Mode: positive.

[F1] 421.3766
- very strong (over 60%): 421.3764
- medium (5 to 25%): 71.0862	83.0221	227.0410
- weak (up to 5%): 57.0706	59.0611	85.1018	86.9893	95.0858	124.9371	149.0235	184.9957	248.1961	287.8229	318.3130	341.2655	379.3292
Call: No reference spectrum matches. No formula scored well. Small ions: 95.0858 C7H11+, 85.1018 C6H13+, 71.0862 C5H11+. tR 10.1 min.

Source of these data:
Species: Homo sapiens
MS platform: Q-Exactive MS
Study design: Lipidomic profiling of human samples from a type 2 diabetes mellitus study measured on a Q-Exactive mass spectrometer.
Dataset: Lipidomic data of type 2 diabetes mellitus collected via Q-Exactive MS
